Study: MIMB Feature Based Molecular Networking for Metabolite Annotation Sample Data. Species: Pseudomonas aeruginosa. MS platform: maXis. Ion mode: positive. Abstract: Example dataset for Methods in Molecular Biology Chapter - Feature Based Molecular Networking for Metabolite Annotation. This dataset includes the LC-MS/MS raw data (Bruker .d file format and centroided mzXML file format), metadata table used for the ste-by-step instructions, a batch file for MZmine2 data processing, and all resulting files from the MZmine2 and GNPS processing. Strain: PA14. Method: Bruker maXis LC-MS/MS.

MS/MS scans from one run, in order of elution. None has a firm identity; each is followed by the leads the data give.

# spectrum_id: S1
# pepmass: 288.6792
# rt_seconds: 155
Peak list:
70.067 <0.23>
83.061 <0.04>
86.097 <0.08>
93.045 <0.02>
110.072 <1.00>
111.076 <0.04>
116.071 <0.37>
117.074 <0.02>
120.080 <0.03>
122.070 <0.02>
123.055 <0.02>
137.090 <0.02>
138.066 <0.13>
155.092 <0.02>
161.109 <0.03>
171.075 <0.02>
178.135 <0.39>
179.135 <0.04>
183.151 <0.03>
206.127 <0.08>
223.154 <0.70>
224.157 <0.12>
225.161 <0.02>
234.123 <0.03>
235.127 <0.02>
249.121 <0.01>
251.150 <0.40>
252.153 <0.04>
Unknown.

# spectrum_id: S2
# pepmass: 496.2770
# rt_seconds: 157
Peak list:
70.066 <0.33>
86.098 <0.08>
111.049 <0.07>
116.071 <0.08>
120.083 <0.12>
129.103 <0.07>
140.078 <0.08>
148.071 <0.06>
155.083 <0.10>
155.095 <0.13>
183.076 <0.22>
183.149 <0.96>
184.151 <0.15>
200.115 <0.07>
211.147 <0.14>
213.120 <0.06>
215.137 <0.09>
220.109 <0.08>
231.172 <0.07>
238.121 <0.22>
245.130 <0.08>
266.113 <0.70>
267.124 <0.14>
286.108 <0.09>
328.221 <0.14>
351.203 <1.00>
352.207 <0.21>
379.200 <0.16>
Ion C23H38N5O7+, likely [M+H]+ of C23H37N5O7; structure open.
Candidates for C23H37N5O7 [M+H]+, with the chance of each: CCC(C)C(NC(=O)C1CCCN1C(=O)CNC(=O)C1CCC(=O)N1)C(=O)NC(C(=O)O)C(C)C (in silico) 0.09; CC(C)CC(NC(=O)C1CCCN1C(=O)CNC(=O)C1CCC(=O)N1)C(=O)NC(C(=O)O)C(C)C (in silico) 0.03; not listed 0.88
Peaks: 351.203 C17H27N4O4+ (C6H11NO3 lost); 328.221 C16H30N3O4+ (C7H8N2O3 lost); 266.113 C12H16N3O4+; 213.120 C5H17N4O5+; 211.147 C16H19+; 200.115 C7H14N5O2+; 183.149 C10H19N2O+; 183.076 C8H11N2O3+; 148.071 C4H10N3O3+; 129.103 C6H13N2O+; 116.071 C5H10NO2+

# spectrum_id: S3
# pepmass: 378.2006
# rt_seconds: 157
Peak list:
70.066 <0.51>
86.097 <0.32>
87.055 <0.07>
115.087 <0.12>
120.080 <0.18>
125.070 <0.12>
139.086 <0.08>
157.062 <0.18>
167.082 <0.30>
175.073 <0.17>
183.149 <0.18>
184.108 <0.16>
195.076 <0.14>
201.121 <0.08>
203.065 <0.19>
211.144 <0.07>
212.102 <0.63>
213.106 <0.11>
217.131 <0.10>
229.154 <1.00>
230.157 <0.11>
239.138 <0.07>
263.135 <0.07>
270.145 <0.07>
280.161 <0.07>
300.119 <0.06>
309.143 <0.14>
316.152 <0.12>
Probably not a sample metabolite as such: magnesium adduct ion, MgC18H30N2O5+.

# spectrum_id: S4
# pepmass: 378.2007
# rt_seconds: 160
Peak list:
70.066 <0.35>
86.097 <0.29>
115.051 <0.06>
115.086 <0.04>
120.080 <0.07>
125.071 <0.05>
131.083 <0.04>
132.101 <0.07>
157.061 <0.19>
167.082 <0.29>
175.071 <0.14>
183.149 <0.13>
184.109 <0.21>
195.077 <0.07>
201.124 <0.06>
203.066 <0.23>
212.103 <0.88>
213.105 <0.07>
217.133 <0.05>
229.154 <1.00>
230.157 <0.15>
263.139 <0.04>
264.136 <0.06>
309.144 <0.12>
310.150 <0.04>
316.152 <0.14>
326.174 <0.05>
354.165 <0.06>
Probably not a sample metabolite as such: magnesium adduct ion, MgC18H30N2O5+.

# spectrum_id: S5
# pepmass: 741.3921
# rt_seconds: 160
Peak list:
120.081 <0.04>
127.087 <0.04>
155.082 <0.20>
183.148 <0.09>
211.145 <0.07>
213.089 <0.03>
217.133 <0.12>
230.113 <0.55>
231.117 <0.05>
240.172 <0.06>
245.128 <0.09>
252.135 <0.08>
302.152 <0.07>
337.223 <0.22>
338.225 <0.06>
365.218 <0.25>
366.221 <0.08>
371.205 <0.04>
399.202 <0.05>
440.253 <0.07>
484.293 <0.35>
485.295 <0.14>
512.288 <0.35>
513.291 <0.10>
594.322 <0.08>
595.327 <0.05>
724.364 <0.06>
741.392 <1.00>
[M+H]+ of C36H52N8O9; a weak lead is CCC(C)C(NC(=O)C1CCCN1C(=O)CNC(=O)C1CCCN1C(=O)C(N)Cc1ccccc1)C(=O)N1CCCC1C(=O)NC(CC(N)=O)C(=O)O or something close to it.
Candidates for C36H52N8O9 [M+H]+, with the chance of each: CCC(C)C(NC(=O)C1CCCN1C(=O)CNC(=O)C1CCCN1C(=O)C(N)Cc1ccccc1)C(=O)N1CCCC1C(=O)NC(CC(N)=O)C(=O)O 0.55; CC(C)CC(NC(=O)C1CCCN1C(=O)CNC(=O)C1CCCN1C(=O)C(N)Cc1ccccc1)C(=O)N1CCCC1C(=O)NC(CC(N)=O)C(=O)O (in silico) 0.03; not listed 0.42
Peaks: 741.392 C36H53N8O9+ (precursor); 724.364 C36H50N7O9+ (NH3 lost); 594.322 C27H44N7O8+ (C9H9NO lost); 252.135 C12H18N3O3+; 245.128 C14H17N2O2+; 230.113 C9H16N3O4+; 217.133 C13H17N2O+; 213.089 C10H9N6+; 211.145 C11H19N2O2+; 183.148 C10H19N2O+; 155.082 C7H11N2O2+; 127.087 C6H11N2O+; 120.081 C8H10N+

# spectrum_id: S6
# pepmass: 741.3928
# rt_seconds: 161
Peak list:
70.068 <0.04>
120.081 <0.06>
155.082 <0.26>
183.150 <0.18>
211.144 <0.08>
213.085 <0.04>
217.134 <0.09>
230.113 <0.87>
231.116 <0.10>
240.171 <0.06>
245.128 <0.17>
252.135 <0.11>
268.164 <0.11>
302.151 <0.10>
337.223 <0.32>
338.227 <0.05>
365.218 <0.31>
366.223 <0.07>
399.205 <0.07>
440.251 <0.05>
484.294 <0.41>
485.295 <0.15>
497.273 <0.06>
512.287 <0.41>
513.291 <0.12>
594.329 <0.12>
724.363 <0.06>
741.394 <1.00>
[M+H]+ of C36H52N8O9; a weak lead is CCC(C)C(NC(=O)C1CCCN1C(=O)CNC(=O)C1CCCN1C(=O)C(N)Cc1ccccc1)C(=O)N1CCCC1C(=O)NC(CC(N)=O)C(=O)O or something close to it.
Candidates for C36H52N8O9 [M+H]+, with the chance of each: CCC(C)C(NC(=O)C1CCCN1C(=O)CNC(=O)C1CCCN1C(=O)C(N)Cc1ccccc1)C(=O)N1CCCC1C(=O)NC(CC(N)=O)C(=O)O 0.55; CC(C)CC(NC(=O)C1CCCN1C(=O)CNC(=O)C1CCCN1C(=O)C(N)Cc1ccccc1)C(=O)N1CCCC1C(=O)NC(CC(N)=O)C(=O)O (in silico) 0.03; not listed 0.42
Peaks: 741.394 C36H53N8O9+ (precursor); 724.363 C36H50N7O9+ (NH3 lost); 594.329 C32H44N5O6+ (C4H9N3O3 lost); 440.251 C20H34N5O6+; 302.151 C16H20N3O3+; 252.135 C12H18N3O3+; 245.128 C14H17N2O2+; 240.171 C12H22N3O2+; 230.113 C9H16N3O4+; 217.134 C13H17N2O+; 211.144 C11H19N2O2+; 183.150 C10H19N2O+; 155.082 C7H11N2O2+; 120.081 C8H10N+

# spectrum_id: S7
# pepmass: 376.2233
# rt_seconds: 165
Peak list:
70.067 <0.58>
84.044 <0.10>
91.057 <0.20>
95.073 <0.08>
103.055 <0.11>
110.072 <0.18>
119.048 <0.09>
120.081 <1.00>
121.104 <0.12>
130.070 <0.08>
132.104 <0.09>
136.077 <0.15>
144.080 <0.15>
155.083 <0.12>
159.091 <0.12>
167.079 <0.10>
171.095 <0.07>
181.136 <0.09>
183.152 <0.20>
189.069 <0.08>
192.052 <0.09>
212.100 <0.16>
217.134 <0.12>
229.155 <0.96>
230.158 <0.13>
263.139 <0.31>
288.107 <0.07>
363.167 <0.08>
Ion C20H30N3O4+, likely [M+H]+ of C20H29N3O4; structure open.
Candidates for C20H29N3O4 [M+H]+, with the chance of each: Phe-Pro-Ile, CCC(C)C(NC(=O)C1CCCN1C(=O)C(N)Cc1ccccc1)C(=O)O 0.38; Pro-Phe-Ile, CCC(C)C(NC(=O)C(Cc1ccccc1)NC(=O)C1CCCN1)C(=O)O 0.06; Ile-Pro-Phe, CCC(C)C(N)C(=O)N1CCCC1C(=O)NC(Cc1ccccc1)C(=O)O 0.03; not listed 0.53
Peaks: 263.139 C14H19N2O3+ (C6H11NO lost); 229.155 C11H21N2O3+ (C9H9NO lost); 217.134 C13H17N2O+ (C7H13NO3 lost); 189.069 C15H9+ (C5H21N3O4 lost); 159.091 C10H11N2+; 144.080 C10H10N+; 120.081 C8H10N+; 84.044 C4H6NO+

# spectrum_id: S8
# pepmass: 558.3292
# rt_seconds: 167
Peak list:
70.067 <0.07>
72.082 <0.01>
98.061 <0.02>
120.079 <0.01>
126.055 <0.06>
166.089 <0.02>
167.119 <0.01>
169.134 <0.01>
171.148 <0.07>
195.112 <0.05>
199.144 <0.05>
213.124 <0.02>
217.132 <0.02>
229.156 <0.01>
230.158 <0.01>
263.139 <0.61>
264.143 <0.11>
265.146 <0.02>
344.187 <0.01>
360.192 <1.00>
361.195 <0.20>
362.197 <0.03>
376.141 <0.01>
[M+H]+ of C29H43N5O6; probably CC(C)C(N)C(=O)NC(C(=O)N1CCCC1C(=O)N1CCCC1C(=O)NC(Cc1ccccc1)C(=O)O)C(C)C or a near isomer.
Candidates for C29H43N5O6 [M+H]+, with the chance of each: CC(C)C(N)C(=O)NC(C(=O)N1CCCC1C(=O)N1CCCC1C(=O)NC(Cc1ccccc1)C(=O)O)C(C)C 0.79; not listed 0.21
Peaks: 360.192 C19H26N3O4+ (C10H18N2O2 lost); 263.139 C14H19N2O3+; 199.144 C10H19N2O2+; 195.112 C10H15N2O2+; 126.055 C6H8NO2+

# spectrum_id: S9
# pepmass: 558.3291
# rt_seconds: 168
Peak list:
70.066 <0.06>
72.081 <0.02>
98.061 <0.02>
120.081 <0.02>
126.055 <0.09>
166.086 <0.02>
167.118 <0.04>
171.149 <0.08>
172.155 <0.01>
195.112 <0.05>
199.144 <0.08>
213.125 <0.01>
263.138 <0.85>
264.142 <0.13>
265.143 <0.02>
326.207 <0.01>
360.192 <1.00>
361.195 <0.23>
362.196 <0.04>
[M+H]+ of C29H43N5O6; probably CC(C)C(N)C(=O)NC(C(=O)N1CCCC1C(=O)N1CCCC1C(=O)NC(Cc1ccccc1)C(=O)O)C(C)C or a near isomer.
Candidates for C29H43N5O6 [M+H]+, with the chance of each: CC(C)C(N)C(=O)NC(C(=O)N1CCCC1C(=O)N1CCCC1C(=O)NC(Cc1ccccc1)C(=O)O)C(C)C 0.79; not listed 0.21
Peaks: 360.192 C19H26N3O4+ (C10H18N2O2 lost); 263.138 C14H19N2O3+; 199.144 C10H19N2O2+; 195.112 C10H15N2O2+; 171.149 C9H19N2O+; 167.118 C9H15N2O+; 126.055 C6H8NO2+

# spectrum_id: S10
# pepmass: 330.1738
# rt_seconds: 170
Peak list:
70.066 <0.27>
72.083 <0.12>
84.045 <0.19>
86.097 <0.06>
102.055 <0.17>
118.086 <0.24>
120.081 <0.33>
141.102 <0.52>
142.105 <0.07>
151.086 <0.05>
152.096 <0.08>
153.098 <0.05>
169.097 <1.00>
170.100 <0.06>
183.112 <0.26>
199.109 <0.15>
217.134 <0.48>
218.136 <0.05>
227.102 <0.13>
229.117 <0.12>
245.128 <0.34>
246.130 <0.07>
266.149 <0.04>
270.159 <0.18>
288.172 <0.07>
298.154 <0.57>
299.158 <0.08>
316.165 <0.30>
By mass alone: 120.081 C8H10N+, 118.086 C5H12NO2+, 102.055 C4H8NO2+, 86.097 C5H12N+, 84.045 C4H6NO+.

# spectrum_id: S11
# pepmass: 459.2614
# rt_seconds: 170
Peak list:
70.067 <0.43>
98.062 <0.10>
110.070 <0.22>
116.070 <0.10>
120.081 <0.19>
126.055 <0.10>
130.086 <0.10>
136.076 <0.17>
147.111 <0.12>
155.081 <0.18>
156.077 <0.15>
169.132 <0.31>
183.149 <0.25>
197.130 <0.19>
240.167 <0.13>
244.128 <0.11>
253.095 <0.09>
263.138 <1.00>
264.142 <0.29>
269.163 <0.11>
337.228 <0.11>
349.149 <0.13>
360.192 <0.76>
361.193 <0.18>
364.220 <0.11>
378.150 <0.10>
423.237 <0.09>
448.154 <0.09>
Ion C24H35N4O5+, likely [M+H]+ of C24H34N4O5; structure open. A better scan would help confirm this.
Candidates for C24H34N4O5 [M+H]+, with the chance of each: CC(C)C(N)C(=O)N1CCCC1C(=O)N1CCCC1C(=O)NC(Cc1ccccc1)C(=O)O (in silico) 0.14; not listed 0.86
Peaks: 423.237 C24H31N4O3+ (2 H2O lost); 360.192 C19H26N3O4+ (C5H9NO lost); 349.149 C16H21N4O5+ (C8H14 lost); 337.228 C22H29N2O+ (C2H6N2O4 lost); 269.163 C17H21N2O+ (C7H14N2O4 lost); 263.138 C14H19N2O3+ (C10H16N2O2 lost); 244.128 C10H18N3O4+; 183.149 C10H19N2O+; 156.077 C6H10N3O2+; 155.081 C7H11N2O2+; 136.076 C8H10NO+; 130.086 C6H12NO2+; 126.055 C6H8NO2+; 120.081 C8H10N+; 116.070 C5H10NO2+; 110.070 C5H8N3+

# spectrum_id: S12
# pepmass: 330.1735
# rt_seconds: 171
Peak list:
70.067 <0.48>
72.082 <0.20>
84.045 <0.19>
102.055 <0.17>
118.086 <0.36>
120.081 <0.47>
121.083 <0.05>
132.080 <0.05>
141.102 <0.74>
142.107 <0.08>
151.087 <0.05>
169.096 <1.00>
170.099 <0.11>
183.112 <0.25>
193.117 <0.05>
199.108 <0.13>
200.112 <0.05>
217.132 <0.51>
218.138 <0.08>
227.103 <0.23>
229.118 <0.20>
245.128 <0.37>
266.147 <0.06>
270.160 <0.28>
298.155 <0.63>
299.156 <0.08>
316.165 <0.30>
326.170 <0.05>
By mass alone: 132.080 C9H10N+, 120.081 C8H10N+, 118.086 C5H12NO2+, 102.055 C4H8NO2+, 84.045 C4H6NO+.

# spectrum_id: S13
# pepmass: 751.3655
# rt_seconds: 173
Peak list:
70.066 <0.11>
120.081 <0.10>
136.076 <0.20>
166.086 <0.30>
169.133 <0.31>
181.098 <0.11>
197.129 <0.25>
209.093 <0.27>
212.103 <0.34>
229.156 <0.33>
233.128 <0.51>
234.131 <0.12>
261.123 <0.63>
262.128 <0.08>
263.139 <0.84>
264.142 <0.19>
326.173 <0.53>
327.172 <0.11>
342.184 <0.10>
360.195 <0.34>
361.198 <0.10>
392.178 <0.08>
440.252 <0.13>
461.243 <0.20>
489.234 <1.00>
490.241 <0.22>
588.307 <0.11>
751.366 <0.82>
[M+H]+ of C38H50N6O10; probably CC(C)C(NC(=O)C1CCCN1C(=O)C(N)Cc1ccc(O)cc1)C(=O)NC(CCC(=O)O)C(=O)N1CCCC1C(=O)NC(Cc1ccccc1)C(=O)O or a near isomer.
Candidates for C38H50N6O10 [M+H]+, with the chance of each: CC(C)C(NC(=O)C1CCCN1C(=O)C(N)Cc1ccc(O)cc1)C(=O)NC(CCC(=O)O)C(=O)N1CCCC1C(=O)NC(Cc1ccccc1)C(=O)O 0.76; not listed 0.24
Peaks: 751.366 C38H51N6O10+ (precursor); 588.307 C34H42N3O6+ (C4H9N3O4 lost); 489.234 C24H33N4O7+; 461.243 C28H33N2O4+; 392.178 C14H26N5O8+; 360.195 C24H26NO2+; 342.184 C24H24NO+; 327.172 C19H23N2O3+; 263.139 C14H19N2O3+; 261.123 C14H17N2O3+; 233.128 C13H17N2O2+; 229.156 C11H21N2O3+; 212.103 C9H14N3O3+; 209.093 C13H11N3+•; 197.129 C10H17N2O2+; 181.098 C9H13N2O2+; 169.133 C9H17N2O+; 166.086 C9H12NO2+; 136.076 C8H10NO+; 120.081 C8H10N+; 70.066 C4H8N+

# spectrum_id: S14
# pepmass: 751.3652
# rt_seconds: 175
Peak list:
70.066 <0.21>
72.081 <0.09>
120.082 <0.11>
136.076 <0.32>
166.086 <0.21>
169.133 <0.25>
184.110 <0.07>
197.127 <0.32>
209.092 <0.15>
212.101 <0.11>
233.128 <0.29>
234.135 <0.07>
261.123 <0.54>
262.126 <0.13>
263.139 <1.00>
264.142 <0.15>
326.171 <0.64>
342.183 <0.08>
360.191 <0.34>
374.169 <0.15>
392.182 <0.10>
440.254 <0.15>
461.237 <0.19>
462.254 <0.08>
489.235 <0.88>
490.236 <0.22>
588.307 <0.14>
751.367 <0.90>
[M+H]+ of C38H50N6O10; probably CC(C)C(NC(=O)C1CCCN1C(=O)C(N)Cc1ccc(O)cc1)C(=O)NC(CCC(=O)O)C(=O)N1CCCC1C(=O)NC(Cc1ccccc1)C(=O)O or a near isomer.
Candidates for C38H50N6O10 [M+H]+, with the chance of each: CC(C)C(NC(=O)C1CCCN1C(=O)C(N)Cc1ccc(O)cc1)C(=O)NC(CCC(=O)O)C(=O)N1CCCC1C(=O)NC(Cc1ccccc1)C(=O)O 0.77; not listed 0.23
Peaks: 751.367 C38H51N6O10+ (precursor); 588.307 C34H42N3O6+ (C4H9N3O4 lost); 440.254 C25H34N3O4+; 392.182 C19H26N3O6+; 374.169 C19H24N3O5+; 360.191 C19H26N3O4+; 326.171 C15H24N3O5+; 263.139 C14H19N2O3+; 261.123 C14H17N2O3+; 234.135 C11H16N5O+; 233.128 C13H17N2O2+; 209.092 C10H13N2O3+; 197.127 C10H17N2O2+; 169.133 C9H17N2O+; 166.086 C9H12NO2+; 136.076 C8H10NO+; 72.081 C4H10N+

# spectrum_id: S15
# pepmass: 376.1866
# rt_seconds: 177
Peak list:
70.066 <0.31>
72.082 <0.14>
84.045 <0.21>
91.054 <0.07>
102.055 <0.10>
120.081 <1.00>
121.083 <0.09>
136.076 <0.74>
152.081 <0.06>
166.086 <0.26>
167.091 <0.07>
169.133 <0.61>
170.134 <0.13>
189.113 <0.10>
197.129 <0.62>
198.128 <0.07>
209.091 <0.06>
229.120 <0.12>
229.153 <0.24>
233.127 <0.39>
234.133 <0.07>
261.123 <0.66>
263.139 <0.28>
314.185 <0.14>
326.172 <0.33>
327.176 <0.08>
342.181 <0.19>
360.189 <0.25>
Candidate ion formulas, none certain: C19H26N3O5+ (score 0.35, explains 84%). By mass alone: 152.081 C7H10N3O+, 120.081 C8H10N+, 102.055 C4H8NO2+, 91.054 C7H7+, 84.045 C4H6NO+.

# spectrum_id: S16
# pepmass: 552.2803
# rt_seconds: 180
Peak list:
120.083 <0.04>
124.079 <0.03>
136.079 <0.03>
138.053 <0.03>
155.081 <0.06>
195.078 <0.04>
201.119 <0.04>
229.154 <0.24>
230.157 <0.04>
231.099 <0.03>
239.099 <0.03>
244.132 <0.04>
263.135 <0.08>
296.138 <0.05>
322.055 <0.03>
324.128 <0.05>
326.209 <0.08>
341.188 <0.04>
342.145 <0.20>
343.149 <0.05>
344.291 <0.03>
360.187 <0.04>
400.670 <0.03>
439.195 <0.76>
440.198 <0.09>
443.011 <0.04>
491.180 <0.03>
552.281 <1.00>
Ion C27H39N5NaO6+, likely [M+Na]+ of C27H39N5O6; structure open. A better scan would help confirm this.
Candidates for C27H39N5O6 [M+Na]+, with the chance of each: CCC(C)C(NC(=O)C1CCCN1C(=O)C(Cc1ccccc1)NC(=O)C1CCCN1C(=O)CN)C(=O)O 0.43; CC(C)CC(NC(=O)C1CCCN1C(=O)C(Cc1ccccc1)NC(=O)C1CCCN1C(=O)CN)C(=O)O 0.10; not listed 0.47
Peaks: 552.281 C27H39N5NaO6+ (precursor); 244.132 C15H18NO2+; 229.154 C11H21N2O3+; 195.078 C12H12NaO+; 155.081 C7H11N2O2+; 138.053 C5H9NNaO2+

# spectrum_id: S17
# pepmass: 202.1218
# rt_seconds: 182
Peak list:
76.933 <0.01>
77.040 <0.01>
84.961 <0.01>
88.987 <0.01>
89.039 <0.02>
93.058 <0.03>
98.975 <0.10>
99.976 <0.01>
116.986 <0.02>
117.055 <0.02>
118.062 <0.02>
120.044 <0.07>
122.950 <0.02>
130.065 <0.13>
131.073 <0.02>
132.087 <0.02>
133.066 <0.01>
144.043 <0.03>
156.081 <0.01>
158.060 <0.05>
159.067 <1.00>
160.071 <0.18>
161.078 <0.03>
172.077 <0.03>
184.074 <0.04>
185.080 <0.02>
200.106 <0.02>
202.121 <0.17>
[M+H]+ of C13H15NO, probably 2-butyl-1H-quinolin-4-one, CCCCc1cc(=O)c2ccccc2[nH]1.
Candidates for C13H15NO [M+H]+, with the chance of each: 2-butyl-1H-quinolin-4-one, CCCCc1cc(=O)c2ccccc2[nH]1 0.73; 2-(2-methylpropyl)-1H-quinolin-4-one, CC(C)Cc1cc(=O)c2ccccc2[nH]1 0.03; not listed 0.24
Peaks: 202.121 C13H16NO+ (precursor); 159.067 C10H9NO+•; 158.060 C10H8NO+ (C3H8 lost); 130.065 C9H8N+ (C4H8O lost); 120.044 C7H6NO+ (C6H10 lost)

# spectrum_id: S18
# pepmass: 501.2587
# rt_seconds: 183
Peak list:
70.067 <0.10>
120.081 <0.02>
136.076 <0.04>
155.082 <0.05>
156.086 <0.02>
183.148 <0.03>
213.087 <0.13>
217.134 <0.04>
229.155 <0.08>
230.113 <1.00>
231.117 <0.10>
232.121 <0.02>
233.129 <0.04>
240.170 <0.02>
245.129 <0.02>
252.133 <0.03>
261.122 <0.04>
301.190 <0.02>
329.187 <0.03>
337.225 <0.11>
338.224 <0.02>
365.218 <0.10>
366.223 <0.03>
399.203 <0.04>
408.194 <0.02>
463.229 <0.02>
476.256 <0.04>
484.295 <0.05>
Candidate ion formulas, none certain: C27H37N2O7+ (score 0.29, explains 80%).

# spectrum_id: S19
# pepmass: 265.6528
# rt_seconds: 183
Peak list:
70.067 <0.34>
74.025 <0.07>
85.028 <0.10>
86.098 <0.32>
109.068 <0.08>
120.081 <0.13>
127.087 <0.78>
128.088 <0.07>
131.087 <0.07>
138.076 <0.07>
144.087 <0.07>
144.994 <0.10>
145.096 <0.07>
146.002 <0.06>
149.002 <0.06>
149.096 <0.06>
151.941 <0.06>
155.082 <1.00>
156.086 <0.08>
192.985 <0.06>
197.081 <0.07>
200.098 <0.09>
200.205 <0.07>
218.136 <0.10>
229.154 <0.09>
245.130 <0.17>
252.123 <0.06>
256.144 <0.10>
No annotation.
